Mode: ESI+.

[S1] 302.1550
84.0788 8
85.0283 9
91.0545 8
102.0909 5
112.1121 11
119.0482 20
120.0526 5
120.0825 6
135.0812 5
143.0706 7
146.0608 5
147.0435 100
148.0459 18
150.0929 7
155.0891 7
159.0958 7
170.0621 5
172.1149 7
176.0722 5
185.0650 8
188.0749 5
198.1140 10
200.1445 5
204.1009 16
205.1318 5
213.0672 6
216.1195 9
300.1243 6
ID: Low-mass fragments fit 143.0706 C7H11O3+, 112.1121 C7H14N+, 91.0545 C7H7+, 85.0283 C4H5O2+. Eluted at 221 s.

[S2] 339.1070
87.0181 8
89.0385 7 C7H5+
95.0601 7
96.0836 6
101.0603 6 C5H9O2+
114.0385 6
115.0899 6
116.0672 6
117.0682 6
120.0828 8
131.0480 7 C9H7O+
136.0730 8
139.1126 7
145.0275 100 C9H5O2+
149.0579 18
157.0703 6
167.0626 7
169.0776 8
174.0666 8
175.1182 9
176.0683 7
177.0530 51
178.0627 9
193.1328 7
232.1719 7
234.1672 6
260.1364 6
294.0761 6
ID: C16H19O8+; most likely C16H18O8 as [M+H]+. No structure assigned. Class: Cinnamic acids and derivatives. Eluted at 242 s.

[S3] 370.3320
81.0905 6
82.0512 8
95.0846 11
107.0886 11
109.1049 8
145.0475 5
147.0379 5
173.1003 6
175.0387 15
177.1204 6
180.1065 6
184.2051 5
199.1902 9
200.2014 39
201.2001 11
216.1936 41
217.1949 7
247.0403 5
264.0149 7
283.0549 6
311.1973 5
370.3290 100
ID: Ion formula probably C22H44NO3+. A better scan would help confirm this. Eluted at 273 s.

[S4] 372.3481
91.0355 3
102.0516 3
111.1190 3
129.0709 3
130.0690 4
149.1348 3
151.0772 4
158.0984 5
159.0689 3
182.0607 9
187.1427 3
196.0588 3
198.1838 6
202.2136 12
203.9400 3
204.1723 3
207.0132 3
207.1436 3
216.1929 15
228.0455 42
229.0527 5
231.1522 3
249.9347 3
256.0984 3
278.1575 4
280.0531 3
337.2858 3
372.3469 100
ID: Ion formula probably C22H46NO3+. A better scan would help confirm this. Eluted at 298 s.

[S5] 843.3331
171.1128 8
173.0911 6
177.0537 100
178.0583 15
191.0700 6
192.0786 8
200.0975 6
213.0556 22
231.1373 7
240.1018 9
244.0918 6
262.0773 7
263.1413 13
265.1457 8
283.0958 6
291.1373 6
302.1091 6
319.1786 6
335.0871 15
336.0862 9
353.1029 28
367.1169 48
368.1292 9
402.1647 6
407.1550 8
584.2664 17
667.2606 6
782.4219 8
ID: Low-mass fragments fit 173.0911 C7H13N2O3+, 171.1128 C8H15N2O2+. Eluted at 305 s.

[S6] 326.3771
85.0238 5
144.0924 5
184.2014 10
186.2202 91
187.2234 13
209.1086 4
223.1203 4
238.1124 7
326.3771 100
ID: Ion formula probably C22H48N+. Eluted at 328 s.

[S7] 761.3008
299.1381 100 C17H19N2O3+
300.1437 18
301.1417 5
475.1718 36 C23H27N2O9+
476.1733 10
ID: [M+H]+ of C39H44N4O12; a weak lead is Bilirubin glucuronide, C=CC1=C(C)C(=Cc2[nH]c(Cc3[nH]c(C=C4NC(=O)C(C)=C4C=C)c(C)c3CCC(=O)O)c(CCC(=O)OC3OC(C(=O)O)C(O)C(O)C3O)c2C)NC1=O or something close to it. Eluted at 341 s.
Possible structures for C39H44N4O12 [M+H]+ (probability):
- Bilirubin glucuronide, C=CC1=C(C)C(=Cc2[nH]c(Cc3[nH]c(C=C4NC(=O)C(C)=C4C=C)c(C)c3CCC(=O)O)c(CCC(=O)OC3OC(C(=O)O)C(O)C(O)C3O)c2C)NC1=O (0.23)
- mono(glucosyluronic acid)bilirubin, C=CC1=C(C)C(=Cc2[nH]c(Cc3[nH]c(C=C4NC(=O)C(C)=C4C=C)c(C)c3CCC(=O)OC3OC(C(=O)O)C(O)C(O)C3O)c(CCC(=O)O)c2C)NC1=O (0.21)
- C=CC1=C(C)C(=Cc2[nH]c(Cc3[nH]c(C=C4NC(=O)C(C)=C4C=C)c(C)c3CCC(=O)O)c(CCC(=O)OC3C(O)C(O)OC(C(=O)O)C3O)c2C)NC1=O (0.03)
- C=CC1=C(C)C(=Cc2[nH]c(Cc3[nH]c(C=C4NC(=O)C(C)=C4C=C)c(C)c3CCC(=O)O)c(CCC(=O)OC3C(O)OC(C(=O)O)C(O)C3O)c2C)NC1=O (0.03)
- none of these (0.50)

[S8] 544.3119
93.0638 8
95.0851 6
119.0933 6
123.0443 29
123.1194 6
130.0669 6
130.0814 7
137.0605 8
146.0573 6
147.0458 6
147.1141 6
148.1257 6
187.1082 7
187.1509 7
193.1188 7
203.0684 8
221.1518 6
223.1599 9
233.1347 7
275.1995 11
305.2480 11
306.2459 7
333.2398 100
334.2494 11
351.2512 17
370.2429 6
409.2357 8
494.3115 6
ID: Ion formula probably C27H46NO10+. A better scan would help confirm this. Eluted at 351 s.

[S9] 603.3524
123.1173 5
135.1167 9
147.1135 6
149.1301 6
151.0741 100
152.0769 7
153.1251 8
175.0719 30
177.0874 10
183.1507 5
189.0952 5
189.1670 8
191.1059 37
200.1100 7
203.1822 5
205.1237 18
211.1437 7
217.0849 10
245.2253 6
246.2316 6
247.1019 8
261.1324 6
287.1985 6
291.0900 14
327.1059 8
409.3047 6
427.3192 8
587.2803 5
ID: Ion formula probably C34H51O9+. A better scan would help confirm this. Eluted at 360 s.

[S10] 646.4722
77.0416 6
89.0625 6
95.0877 8
133.0897 5
136.0755 5
137.1356 6
149.1317 5 C11H17+
153.1305 6
165.1265 6 C11H17O+
171.1738 6 C11H23O+
173.1217 6
177.1129 10 C8H17O4+
181.1217 5 C11H17O2+
214.1756 5
219.1216 5 C10H19O5+
223.1689 9 C14H23O2+
243.2129 9
259.1367 5
261.2228 23
262.2243 5
265.0765 5
279.2318 100 C18H31O2+
280.2430 7
297.2151 6
297.2418 28 C18H33O3+
298.2488 8
313.2621 5
472.3459 5
ID: C31H68NO12+; most likely C31H64O12 as [M+NH4]+. No structure assigned. A better scan would help confirm this. Eluted at 376 s.
Possible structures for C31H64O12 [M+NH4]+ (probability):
- CCCCCCCCCOCCOCCOCCOCCOCCOCCOCCOCCOCCOCCOCCO (0.33)
- none of these (0.67)

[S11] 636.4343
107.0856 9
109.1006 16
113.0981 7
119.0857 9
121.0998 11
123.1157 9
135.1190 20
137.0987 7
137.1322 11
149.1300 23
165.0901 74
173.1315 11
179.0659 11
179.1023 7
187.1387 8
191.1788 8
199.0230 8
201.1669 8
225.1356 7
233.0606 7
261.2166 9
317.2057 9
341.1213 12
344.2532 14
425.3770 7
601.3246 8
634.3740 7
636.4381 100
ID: Low-mass fragments fit 173.1315 C13H17+, 137.1322 C10H17+, 119.0857 C9H11+, 109.1006 C8H13+, 107.0856 C8H11+. Eluted at 418 s.

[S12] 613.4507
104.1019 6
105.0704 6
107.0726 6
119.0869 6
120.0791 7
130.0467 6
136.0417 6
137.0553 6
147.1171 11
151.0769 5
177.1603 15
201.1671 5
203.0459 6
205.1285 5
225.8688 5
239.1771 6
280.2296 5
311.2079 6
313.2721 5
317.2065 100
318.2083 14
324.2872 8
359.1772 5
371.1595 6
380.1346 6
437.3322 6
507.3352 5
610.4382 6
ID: Ion formula probably C31H65O11+. This ion alone may not settle the call. Some main peaks are unassigned, so the spectrum may be mixed. Eluted at 419 s.

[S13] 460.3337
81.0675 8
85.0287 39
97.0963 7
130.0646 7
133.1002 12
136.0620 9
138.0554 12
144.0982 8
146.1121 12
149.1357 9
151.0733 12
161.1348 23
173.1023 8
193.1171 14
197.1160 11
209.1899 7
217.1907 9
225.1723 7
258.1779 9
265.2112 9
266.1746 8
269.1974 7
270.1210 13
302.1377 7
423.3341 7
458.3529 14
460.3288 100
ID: Low-mass fragments fit 173.1023 C6H13N4O2+, 138.0554 C7H8NO2+, 133.1002 C10H13+, 130.0646 C9H8N+, 85.0287 C4H5O2+. Eluted at 424 s.

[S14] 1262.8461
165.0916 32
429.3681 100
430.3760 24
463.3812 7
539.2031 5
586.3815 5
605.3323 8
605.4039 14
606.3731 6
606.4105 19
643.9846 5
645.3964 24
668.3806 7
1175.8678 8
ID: Ion formula probably C70H120NO18+. This ion alone may not settle the call. Some main peaks are unassigned, so the spectrum may be mixed. Eluted at 451 s.

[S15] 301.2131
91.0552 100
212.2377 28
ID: The ion is C18H30NaO2+. This ion alone may not settle the call. Eluted at 473 s.

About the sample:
Species: Mus musculus
Instrument: maXis
Preparation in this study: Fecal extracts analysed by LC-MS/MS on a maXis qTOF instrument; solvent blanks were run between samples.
Material: feces
Method: maXis qTOF, LC-MS/MS
Treatment: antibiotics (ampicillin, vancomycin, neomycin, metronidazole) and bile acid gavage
Time: 48 hours
Dataset: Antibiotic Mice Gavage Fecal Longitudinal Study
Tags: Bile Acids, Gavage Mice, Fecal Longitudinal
